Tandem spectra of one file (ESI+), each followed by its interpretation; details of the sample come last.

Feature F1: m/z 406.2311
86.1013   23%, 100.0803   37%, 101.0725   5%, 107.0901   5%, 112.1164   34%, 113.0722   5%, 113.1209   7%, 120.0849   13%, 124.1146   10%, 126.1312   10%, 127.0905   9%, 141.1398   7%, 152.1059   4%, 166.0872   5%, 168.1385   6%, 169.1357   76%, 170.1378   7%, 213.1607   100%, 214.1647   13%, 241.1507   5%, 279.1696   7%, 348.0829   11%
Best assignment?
C21H32N3O5+; most likely C21H31N3O5 as [M+H]+. No structure assigned. A better scan would help confirm this. Elutes at 242 s.
Fragment ions: 101.0725 = C4H9N2O+; 113.0722 = C5H9N2O+; 141.1398 = C8H17N2+; 166.0872 = C9H12NO2+; 168.1385 = C10H18NO+; 169.1357 = C9H17N2O+; 213.1607 = C11H21N2O2+

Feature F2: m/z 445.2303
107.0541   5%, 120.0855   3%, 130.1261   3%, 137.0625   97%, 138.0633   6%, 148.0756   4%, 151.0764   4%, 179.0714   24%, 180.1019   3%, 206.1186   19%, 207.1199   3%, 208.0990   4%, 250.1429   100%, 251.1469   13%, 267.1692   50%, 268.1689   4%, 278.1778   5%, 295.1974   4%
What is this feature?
[M+H]+ of C24H32N2O6; best candidate, uncertain: JBIR-94, COc1cc(CCC(=O)NCCCCNC(=O)CCc2ccc(O)c(OC)c2)ccc1O. Class: Phenols. Elutes at 237 s.
Ranked candidates for C24H32N2O6 [M+H]+: JBIR-94, COc1cc(CCC(=O)NCCCCNC(=O)CCc2ccc(O)c(OC)c2)ccc1O: 63%; none of these: 37%
Fragment ions: 151.0764 = C9H11O2+; 179.0714 = C10H11O3+; 206.1186 = C12H16NO2+; 278.1778 = C16H24NO3+

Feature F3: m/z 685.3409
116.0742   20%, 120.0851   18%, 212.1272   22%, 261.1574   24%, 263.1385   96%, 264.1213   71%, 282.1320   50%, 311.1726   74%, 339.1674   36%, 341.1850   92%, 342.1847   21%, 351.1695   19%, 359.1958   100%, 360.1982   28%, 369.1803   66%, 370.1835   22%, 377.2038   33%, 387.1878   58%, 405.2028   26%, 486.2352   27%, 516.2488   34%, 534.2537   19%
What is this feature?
C35H49N4O10+; most likely C35H48N4O10 as [M+H]+. No structure assigned. Elutes at 246 s.
Ranked candidates for C35H48N4O10 [M+H]+: CC(C)CC(NC(=O)C(Cc1ccccc1)NCC(=O)C(O)C(O)C(O)CO)C(=O)NC(Cc1ccccc1)C(=O)N1CCCC1C(=O)O (in silico): 10%; CCC(C)C(NC(=O)C(Cc1ccccc1)NCC(=O)C(O)C(O)C(O)CO)C(=O)NC(Cc1ccccc1)C(=O)N1CCCC1C(=O)O (in silico): 4%; none of these: 86%
Fragment ions: 212.1272 = C9H16N4O2+•; 261.1574 = C10H21N4O4+; 264.1213 = C9H18N3O6+; 282.1320 = C9H20N3O7+; 341.1850 = C15H25N4O5+; 351.1695 = C16H23N4O5+; 359.1958 = C15H27N4O6+; 369.1803 = C16H25N4O6+; 377.2038 = C15H29N4O7+; 387.1878 = C16H27N4O7+; 486.2352 = C23H36NO10+; 534.2537 = C31H36NO7+

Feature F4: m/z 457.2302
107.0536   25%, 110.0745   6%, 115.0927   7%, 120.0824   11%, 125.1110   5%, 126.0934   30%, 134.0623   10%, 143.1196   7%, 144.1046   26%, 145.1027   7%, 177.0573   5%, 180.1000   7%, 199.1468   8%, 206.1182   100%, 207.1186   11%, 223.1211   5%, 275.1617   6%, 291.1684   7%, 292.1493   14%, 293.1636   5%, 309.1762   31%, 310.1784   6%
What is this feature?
Best ion formula, uncertain: C25H33N2O6+. Elutes at 237 s.
Ranked candidates for C25H32N2O6 [M+H]+: O=C(O)CCCN(CCCNC(=O)CCc1ccc(O)cc1)C(=O)CCc1ccc(O)cc1 (in silico): 12%; none of these: 88%
Fragment ions: 120.0824 = C8H10N+; 143.1196 = C7H15N2O+; 145.1027 = C11H13+; 206.1182 = C12H16NO2+; 275.1617 = C12H23N2O5+; 292.1493 = C20H20O2+•; 309.1762 = C20H23NO2+•

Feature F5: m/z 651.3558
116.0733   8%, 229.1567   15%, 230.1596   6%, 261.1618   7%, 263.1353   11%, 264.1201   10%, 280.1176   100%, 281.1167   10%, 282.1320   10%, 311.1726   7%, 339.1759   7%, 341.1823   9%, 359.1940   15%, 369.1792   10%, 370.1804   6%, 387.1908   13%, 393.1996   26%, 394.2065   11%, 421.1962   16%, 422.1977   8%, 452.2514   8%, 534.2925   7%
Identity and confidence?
Best ion formula, uncertain: C32H51N4O10+. Elutes at 255 s.
Fragment ions: 229.1567 = C11H21N2O3+; 261.1618 = C15H21N2O2+; 263.1353 = C9H19N4O5+; 264.1201 = C9H18N3O6+; 282.1320 = C9H20N3O7+; 387.1908 = C16H27N4O7+; 393.1996 = C15H29N4O8+; 421.1962 = C16H29N4O9+; 452.2514 = C20H38NO10+

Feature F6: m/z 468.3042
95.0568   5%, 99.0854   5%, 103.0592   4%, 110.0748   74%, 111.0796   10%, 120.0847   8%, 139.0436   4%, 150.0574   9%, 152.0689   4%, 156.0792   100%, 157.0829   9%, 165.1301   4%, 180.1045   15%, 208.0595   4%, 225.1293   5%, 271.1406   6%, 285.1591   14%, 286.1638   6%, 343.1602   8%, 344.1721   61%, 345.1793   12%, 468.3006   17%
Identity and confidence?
Best ion formula, uncertain: C24H42N3O6+. A better scan would help confirm this. Some main peaks are unassigned, so the spectrum may be mixed. Elutes at 252 s.

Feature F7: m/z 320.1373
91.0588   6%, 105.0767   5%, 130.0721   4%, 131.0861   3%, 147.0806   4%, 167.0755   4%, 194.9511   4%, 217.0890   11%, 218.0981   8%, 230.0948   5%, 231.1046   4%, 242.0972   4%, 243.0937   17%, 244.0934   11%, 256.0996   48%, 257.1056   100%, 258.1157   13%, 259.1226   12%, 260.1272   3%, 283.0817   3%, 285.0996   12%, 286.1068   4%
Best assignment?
Composition C19H18N3O2+; not identified further. A better scan would help confirm this. Elutes at 248 s.

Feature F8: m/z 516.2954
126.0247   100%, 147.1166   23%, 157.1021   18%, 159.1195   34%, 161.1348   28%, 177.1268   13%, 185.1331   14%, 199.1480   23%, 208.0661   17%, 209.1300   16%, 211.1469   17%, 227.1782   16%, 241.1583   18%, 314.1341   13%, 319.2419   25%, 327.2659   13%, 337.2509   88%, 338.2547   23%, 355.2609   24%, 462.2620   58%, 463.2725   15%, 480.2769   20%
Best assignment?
Composition C26H46NO7S+; not identified further. A better scan would help confirm this. Elutes at 253 s.

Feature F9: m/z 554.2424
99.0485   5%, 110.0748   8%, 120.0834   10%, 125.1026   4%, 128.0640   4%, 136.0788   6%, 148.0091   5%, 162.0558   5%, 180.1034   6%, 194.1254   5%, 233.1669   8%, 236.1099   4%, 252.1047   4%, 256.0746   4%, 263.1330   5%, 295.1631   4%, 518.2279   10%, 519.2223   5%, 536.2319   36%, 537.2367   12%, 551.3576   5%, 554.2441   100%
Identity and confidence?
Neutral losses: 2 H2O to 518.2279. No confident formula. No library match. Elutes at 256 s.

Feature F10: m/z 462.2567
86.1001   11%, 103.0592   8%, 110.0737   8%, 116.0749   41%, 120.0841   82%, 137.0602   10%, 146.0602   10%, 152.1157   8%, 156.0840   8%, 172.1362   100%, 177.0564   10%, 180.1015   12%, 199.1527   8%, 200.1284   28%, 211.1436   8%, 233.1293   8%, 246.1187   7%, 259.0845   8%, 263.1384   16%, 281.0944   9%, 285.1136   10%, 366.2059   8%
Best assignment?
Best ion formula, uncertain: C24H36N3O6+. Some main peaks are unassigned, so the spectrum may be mixed. Elutes at 255 s.

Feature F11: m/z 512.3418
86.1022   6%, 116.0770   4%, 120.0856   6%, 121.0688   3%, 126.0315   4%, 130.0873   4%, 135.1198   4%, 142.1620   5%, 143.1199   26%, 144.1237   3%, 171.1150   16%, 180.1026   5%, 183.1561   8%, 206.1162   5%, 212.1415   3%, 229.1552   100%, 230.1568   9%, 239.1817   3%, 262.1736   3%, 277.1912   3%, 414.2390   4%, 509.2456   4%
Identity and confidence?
C25H46N5O6+; most likely C25H45N5O6 as [M+H]+. No structure assigned. A better scan would help confirm this. Elutes at 249 s.
Fragment ions: 130.0873 = C6H12NO2+; 180.1026 = C10H14NO2+; 229.1552 = C11H21N2O3+

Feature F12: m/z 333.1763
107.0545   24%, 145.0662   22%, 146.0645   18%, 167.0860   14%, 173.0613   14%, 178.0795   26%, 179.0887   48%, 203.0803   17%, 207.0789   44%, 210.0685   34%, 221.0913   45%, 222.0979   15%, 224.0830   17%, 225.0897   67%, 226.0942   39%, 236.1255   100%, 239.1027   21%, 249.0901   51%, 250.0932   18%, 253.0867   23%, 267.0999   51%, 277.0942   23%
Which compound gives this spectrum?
C16H26N2NaO4+; most likely C16H26N2O4 as [M+Na]+. No structure assigned. Elutes at 245 s.
Fragment ions: 145.0662 = C10H9O+; 167.0860 = C13H11+; 173.0613 = C11H9O2+; 178.0795 = C14H10+•; 203.0803 = C9H12N2NaO2+; 221.0913 = C9H14N2NaO3+

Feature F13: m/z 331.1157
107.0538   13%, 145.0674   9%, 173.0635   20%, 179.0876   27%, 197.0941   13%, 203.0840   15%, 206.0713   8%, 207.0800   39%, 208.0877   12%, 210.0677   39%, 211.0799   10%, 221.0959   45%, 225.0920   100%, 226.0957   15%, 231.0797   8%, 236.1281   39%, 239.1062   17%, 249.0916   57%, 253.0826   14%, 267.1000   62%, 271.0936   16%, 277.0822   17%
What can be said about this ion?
Best ion formula, uncertain: C18H19O6+. This ion alone may not settle the call. Elutes at 244 s.

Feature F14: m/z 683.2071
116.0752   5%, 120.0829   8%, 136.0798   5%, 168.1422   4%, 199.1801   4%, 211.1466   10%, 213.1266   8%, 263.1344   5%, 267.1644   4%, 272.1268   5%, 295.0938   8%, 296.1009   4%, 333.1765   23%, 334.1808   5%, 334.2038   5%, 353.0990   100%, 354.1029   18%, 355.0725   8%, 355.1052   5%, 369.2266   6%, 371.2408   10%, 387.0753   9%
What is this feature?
Best ion formula, uncertain: C36H36NaO12+. Elutes at 244 s.
Fragment ions: 213.1266 = C13H18NaO+; 387.0753 = C19H15O9+

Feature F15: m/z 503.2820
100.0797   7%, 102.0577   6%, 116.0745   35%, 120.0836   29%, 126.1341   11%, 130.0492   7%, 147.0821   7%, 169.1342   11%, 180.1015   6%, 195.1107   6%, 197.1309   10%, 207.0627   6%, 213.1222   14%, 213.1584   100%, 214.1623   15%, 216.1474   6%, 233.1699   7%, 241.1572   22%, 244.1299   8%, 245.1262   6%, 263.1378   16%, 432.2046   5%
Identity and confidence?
Best ion formula, uncertain: C26H39N4O6+. Elutes at 237 s.

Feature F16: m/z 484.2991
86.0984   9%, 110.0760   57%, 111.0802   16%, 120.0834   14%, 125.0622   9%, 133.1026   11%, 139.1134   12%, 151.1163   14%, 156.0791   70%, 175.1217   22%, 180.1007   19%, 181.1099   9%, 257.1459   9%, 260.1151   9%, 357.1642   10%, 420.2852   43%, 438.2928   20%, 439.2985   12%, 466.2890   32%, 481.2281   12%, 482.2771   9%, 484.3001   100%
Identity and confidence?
Fragments with one fitting formula: 139.1134 C9H15O+, 133.1026 C10H13+. No confident formula. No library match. Elutes at 247 s.

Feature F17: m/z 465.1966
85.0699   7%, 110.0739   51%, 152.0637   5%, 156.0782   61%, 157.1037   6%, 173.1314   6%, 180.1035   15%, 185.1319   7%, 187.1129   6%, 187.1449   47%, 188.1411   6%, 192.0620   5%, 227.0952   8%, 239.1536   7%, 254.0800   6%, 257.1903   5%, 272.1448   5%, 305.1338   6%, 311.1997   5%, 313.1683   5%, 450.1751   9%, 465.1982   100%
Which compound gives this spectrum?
No confident formula. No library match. Elutes at 249 s.

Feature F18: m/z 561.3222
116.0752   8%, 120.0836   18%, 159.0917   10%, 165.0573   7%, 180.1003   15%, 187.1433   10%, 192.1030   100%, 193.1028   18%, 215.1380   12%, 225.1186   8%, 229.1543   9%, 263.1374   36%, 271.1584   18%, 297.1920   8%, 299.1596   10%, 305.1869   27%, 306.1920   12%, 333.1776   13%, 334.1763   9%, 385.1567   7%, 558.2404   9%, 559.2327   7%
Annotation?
C29H45N4O7+; most likely C29H44N4O7 as [M+H]+. No structure assigned. A better scan would help confirm this. Elutes at 253 s.
Fragment ions: 159.0917 = C10H11N2+; 192.1030 = C11H14NO2+; 193.1028 = C15H13+; 263.1374 = C9H19N4O5+; 299.1596 = C9H23N4O7+; 305.1869 = C17H25N2O3+; 333.1776 = C13H25N4O6+; 334.1763 = C17H24N3O4+

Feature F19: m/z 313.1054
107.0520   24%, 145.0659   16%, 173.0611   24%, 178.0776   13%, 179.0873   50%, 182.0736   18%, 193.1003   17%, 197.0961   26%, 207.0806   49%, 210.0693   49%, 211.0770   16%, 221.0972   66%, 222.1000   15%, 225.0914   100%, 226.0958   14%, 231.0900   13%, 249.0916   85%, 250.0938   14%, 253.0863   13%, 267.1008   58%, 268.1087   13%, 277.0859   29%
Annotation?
C18H17O5+; most likely C18H16O5 as [M+H]+. No structure assigned. Elutes at 243 s.
Fragment ions: 145.0659 = C10H9O+; 173.0611 = C11H9O2+; 178.0776 = C14H10+•; 179.0873 = C14H11+; 182.0736 = C13H10O+•; 197.0961 = C14H13O+; 207.0806 = C15H11O+; 210.0693 = C14H10O2+•; 211.0770 = C14H11O2+; 221.0972 = C16H13O+ loss of C2H4O4; 225.0914 = C15H13O2+ loss of C3H4O3; 249.0916 = C17H13O2+ loss of CH2O2 + H2O; 253.0863 = C16H13O3+ loss of C2H4O2; 277.0859 = C18H13O3+ loss of 2 H2O

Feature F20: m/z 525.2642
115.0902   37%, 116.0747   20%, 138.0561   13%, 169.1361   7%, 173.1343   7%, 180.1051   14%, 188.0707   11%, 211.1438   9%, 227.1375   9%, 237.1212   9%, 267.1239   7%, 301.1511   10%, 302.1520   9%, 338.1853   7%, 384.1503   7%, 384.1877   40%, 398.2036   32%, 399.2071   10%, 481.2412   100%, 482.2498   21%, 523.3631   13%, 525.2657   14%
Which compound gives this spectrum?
Composition C26H38N4NaO6+; not identified further. This ion alone may not settle the call. Elutes at 249 s.

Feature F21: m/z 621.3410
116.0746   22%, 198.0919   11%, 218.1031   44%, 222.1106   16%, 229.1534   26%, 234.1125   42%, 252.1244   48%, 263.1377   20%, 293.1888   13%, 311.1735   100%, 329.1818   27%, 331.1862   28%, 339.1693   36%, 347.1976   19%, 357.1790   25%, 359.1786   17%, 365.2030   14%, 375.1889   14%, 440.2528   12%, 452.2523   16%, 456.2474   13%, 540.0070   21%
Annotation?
Best ion formula, uncertain: C31H49N4O9+. Elutes at 244 s.
Fragment ions: 198.0919 = C13H12NO+; 218.1031 = C9H16NO5+; 222.1106 = C7H16N3O5+; 252.1244 = C13H18NO4+; 263.1377 = C9H19N4O5+; 293.1888 = C16H25N2O3+; 339.1693 = C15H23N4O5+; 347.1976 = C19H27N2O4+; 357.1790 = C15H25N4O6+; 359.1786 = C11H27N4O9+; 365.2030 = C14H29N4O7+; 375.1889 = C15H27N4O7+; 456.2474 = C22H36N2O8+•

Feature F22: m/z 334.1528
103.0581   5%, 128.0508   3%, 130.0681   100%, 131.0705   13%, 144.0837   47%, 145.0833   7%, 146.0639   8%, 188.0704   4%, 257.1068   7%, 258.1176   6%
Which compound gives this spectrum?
Composition C20H20N3O2+; not identified further. A better scan would help confirm this. Some main peaks are unassigned, so the spectrum may be mixed. Elutes at 249 s.

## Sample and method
Source: Mus musculus
Mass spectrometer: maXis 4G
Study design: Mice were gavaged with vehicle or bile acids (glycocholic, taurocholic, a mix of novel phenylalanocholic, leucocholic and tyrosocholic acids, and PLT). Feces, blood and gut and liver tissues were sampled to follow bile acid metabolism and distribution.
Material: feces
Time: time point 3
Extract: methanol-water (7:3)
Treatment: vehicle
Project: Bile acids gavage experiment
